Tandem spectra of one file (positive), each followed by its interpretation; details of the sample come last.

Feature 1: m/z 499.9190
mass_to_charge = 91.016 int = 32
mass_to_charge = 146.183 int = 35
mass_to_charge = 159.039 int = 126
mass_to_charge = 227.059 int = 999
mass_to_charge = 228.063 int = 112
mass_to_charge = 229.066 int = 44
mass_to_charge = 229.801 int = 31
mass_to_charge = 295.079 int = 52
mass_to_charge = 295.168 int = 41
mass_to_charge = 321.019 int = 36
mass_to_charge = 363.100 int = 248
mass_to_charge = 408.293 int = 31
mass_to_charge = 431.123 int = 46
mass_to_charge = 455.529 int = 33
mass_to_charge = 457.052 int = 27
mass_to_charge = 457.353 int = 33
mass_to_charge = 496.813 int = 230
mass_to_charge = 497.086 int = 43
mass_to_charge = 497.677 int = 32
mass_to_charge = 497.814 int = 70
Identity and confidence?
Likely inorganic or metal-containing ion. This scan alone may not settle the call. Retention 12.3 min.

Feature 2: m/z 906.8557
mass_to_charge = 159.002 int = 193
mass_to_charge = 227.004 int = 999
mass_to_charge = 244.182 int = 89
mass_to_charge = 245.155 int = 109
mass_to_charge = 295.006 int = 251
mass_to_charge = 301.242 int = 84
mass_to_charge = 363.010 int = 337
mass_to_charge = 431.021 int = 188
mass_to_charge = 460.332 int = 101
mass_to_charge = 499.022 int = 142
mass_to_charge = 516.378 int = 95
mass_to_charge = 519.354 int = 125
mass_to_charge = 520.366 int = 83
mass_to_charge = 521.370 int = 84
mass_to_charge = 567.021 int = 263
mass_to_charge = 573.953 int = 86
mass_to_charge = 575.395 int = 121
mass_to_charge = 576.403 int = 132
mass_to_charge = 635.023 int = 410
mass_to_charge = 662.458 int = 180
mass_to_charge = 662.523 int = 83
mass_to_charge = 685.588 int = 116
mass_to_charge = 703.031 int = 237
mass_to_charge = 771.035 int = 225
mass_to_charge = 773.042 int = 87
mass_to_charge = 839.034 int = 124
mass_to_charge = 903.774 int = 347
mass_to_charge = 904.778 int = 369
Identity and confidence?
Tentative composition C57H112NO6+. This scan alone may not settle the call. Some main peaks are unassigned, so the spectrum may be mixed. Retention 12.4 min.

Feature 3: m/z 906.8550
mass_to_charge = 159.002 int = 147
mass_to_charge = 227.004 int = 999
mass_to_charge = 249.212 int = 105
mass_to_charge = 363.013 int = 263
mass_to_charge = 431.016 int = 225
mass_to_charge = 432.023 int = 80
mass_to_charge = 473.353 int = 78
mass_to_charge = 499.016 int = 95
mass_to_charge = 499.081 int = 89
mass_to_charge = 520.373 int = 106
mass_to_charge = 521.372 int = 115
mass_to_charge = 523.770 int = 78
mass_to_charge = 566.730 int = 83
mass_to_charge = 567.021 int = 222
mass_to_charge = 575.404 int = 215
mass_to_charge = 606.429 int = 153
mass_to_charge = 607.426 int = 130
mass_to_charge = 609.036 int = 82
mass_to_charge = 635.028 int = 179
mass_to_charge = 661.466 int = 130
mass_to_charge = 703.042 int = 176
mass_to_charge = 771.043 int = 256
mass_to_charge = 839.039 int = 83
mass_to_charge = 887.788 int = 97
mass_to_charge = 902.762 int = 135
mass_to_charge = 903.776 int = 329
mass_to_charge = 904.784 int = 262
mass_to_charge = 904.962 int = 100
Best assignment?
Tentative composition C57H112NO6+. This scan alone may not settle the call. Some main peaks are unassigned, so the spectrum may be mixed. Retention 12.4 min.

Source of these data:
Source: Cyanobacteria
Instrument: maXis
Preparation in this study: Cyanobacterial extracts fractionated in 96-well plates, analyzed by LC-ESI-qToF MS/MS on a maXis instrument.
Method: LC-ESI-qToF MS/MS, maXis
Dataset: Cyanobacteria
